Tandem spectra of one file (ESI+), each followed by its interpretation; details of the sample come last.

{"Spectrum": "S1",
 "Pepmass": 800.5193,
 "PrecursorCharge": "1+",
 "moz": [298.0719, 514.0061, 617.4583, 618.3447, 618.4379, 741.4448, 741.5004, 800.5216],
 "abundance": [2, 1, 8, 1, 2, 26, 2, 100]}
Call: C44H76NNaO8P+; most likely C44H76NO8P as [M+Na]+. No structure assigned. Likely class: Glycerophospholipids. It comes off at 14.3 min.
Peak formulas, by exact mass: 800.5216: precursor; 741.4448: C41H67NaO8P+ loss of C3H9N; 617.4583: C41H61O4+ loss of C3H15NNaO4P

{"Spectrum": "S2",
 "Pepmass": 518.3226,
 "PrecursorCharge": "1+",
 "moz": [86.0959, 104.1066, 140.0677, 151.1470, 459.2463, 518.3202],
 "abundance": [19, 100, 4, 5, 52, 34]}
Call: Probably LPC 16:0, C24H50NO7P, as [M+Na]+. It comes off at 10.6 min.
Peak formulas, by exact mass: 518.3202: precursor; 459.2463: C21H41NaO7P+ loss of C3H9N; 151.1470: C11H19+; 140.0677: C5H11NNaO2+; 104.1066: C5H14NO+; 86.0959: C5H12N+

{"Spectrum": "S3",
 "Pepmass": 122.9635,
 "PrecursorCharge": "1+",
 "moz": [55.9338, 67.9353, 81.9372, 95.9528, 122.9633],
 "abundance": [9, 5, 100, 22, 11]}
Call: Reads as inorganic or metal-containing ion. It comes off at 19.0 min.

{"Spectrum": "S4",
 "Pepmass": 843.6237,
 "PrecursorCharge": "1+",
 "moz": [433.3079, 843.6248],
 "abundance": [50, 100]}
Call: C56H84NaO4+; most likely C28H42O2 as [2M+Na]+. No structure assigned. Likely class: Steroids and steroid derivatives. Another ion of the same compound would help confirm this. It comes off at 13.5 min.

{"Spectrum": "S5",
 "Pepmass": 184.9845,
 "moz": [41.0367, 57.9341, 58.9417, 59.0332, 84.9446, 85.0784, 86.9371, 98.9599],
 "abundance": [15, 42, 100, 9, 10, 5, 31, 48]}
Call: Reads as inorganic or metal-containing ion. It comes off at 13.0 min.

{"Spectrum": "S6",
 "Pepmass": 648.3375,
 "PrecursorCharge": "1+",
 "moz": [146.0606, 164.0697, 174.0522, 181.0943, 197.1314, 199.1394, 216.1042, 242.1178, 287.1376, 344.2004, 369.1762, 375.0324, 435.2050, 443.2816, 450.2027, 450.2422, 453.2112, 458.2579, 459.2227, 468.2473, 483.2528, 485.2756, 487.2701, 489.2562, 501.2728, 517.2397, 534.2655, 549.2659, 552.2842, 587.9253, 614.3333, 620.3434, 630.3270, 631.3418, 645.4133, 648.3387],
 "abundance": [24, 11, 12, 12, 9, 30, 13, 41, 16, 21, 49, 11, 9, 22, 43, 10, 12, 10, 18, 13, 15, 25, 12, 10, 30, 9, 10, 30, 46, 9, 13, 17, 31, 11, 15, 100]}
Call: Best ion formula, uncertain: C35H46N5O7+. It comes off at 11.7 min.
Peak formulas, by exact mass: 648.3387: precursor; 630.3270: C35H44N5O6+ loss of H2O; 620.3434: C34H46N5O6+ loss of CO; 552.2842: C34H38N3O4+ loss of CH8N2O3; 501.2728: C31H37N2O4+ loss of C4H9N3O3; 489.2562: C26H37N2O7+ loss of C9H9N3; 485.2756: C26H37N4O5+ loss of C9H9NO2; 468.2473: C26H34N3O5+ loss of C9H12N2O2; 459.2227: C23H31N4O6+ loss of C12H15NO; 453.2112: C24H29N4O5+ loss of C11H17NO2; 450.2422: C31H32NO2+ loss of C4H14N4O5; 435.2050: C26H29NO5+•; 369.1762: C16H25N4O6+; 344.2004: C24H26NO+; 287.1376: C16H19N2O3+; 242.1178: C15H16NO2+; 197.1314: C15H17+; 164.0697: C9H10NO2+; 146.0606: C9H8NO+

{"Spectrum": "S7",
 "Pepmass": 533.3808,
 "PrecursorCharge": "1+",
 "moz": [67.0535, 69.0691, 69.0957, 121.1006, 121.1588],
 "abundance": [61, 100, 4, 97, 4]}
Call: Low-mass fragments fit 121.1006 C9H13+, 69.0691 C5H9+, 67.0535 C5H7+. Formula candidates: C32H53O6+ (87% of fragment height). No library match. It comes off at 16.5 min.

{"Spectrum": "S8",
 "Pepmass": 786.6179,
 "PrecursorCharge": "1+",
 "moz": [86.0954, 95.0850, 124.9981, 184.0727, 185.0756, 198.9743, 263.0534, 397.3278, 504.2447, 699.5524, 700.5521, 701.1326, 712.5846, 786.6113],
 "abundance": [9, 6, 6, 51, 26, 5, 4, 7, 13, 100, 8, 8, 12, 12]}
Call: Low-mass fragments fit 95.0850 C7H11+, 86.0954 C5H12N+. No confident formula. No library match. It comes off at 15.3 min.

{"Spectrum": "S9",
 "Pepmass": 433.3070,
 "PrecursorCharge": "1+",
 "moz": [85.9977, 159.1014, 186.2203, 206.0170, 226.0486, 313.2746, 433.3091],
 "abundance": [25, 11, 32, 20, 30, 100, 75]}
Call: Ion formula C28H42NaO2+; adduct and structure open. Another ion of the same compound would help confirm this. Much of the strong signal is not assigned to this ion. It comes off at 13.5 min.

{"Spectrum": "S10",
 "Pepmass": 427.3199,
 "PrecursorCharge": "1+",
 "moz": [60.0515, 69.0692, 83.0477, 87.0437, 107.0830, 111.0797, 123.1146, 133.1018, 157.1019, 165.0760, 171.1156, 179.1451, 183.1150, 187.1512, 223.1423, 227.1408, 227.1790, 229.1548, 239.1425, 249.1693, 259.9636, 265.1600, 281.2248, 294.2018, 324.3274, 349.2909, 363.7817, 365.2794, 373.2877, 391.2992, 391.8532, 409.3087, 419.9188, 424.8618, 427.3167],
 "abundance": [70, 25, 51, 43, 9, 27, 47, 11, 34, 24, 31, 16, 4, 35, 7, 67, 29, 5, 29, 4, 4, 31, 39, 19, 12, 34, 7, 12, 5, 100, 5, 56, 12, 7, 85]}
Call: Neutral losses: H2O to 409.3087, 2 H2O to 391.2992. Low-mass fragments fit 171.1156 C13H15+, 133.1018 C10H13+, 87.0437 C4H7O2+, 69.0692 C5H9+. No confident formula. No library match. It comes off at 11.3 min.

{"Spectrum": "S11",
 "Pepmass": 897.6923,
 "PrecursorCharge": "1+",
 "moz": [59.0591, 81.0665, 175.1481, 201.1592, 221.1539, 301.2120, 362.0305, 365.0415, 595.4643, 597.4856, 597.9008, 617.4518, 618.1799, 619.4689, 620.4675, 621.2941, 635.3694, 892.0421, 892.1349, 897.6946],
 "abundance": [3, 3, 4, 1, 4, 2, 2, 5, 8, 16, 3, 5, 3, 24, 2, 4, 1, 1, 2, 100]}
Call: Best ion formula, uncertain: C57H94NaO6+. It comes off at 17.3 min.
Peak formulas, by exact mass: 897.6946: precursor; 301.2120: C18H30NaO2+; 221.1539: C14H21O2+; 175.1481: C13H19+

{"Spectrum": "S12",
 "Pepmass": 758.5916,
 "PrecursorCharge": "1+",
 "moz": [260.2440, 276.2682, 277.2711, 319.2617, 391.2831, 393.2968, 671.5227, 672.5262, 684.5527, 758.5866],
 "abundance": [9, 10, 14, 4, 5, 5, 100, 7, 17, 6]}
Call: Best ion formula, uncertain: C46H80NO7+. It comes off at 15.0 min.
Peak formulas, by exact mass: 758.5866: precursor; 684.5527: C43H74NO5+ loss of C3H6O2; 671.5227: C42H71O6+ loss of C4H9NO; 393.2968: C24H41O4+; 391.2831: C24H39O4+; 319.2617: C21H35O2+; 276.2682: C19H34N+

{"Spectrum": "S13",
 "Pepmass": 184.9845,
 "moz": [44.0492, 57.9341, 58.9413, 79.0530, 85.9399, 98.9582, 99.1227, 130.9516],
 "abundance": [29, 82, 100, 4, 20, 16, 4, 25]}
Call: Reads as inorganic or metal-containing ion. It comes off at 12.6 min.

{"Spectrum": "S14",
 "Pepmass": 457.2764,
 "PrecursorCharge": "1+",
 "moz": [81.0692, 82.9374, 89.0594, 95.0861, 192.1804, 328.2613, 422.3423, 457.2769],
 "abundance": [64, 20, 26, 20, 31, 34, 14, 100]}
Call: Low-mass fragments fit 95.0861 C7H11+, 89.0594 C4H9O2+, 81.0692 C6H9+. Commonly read as 89.0594 (polyethylene glycol unit), though other structures fit. No confident formula. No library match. It comes off at 11.1 min.

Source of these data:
Sample origin: Aspergillus section Flavi
MS platform: Agilent Quadrupole Time-of-Flight LC/MS
Time: 7 days
Material: agar culture plugs
Medium: Czapek yeast agar (CYA)
Extract: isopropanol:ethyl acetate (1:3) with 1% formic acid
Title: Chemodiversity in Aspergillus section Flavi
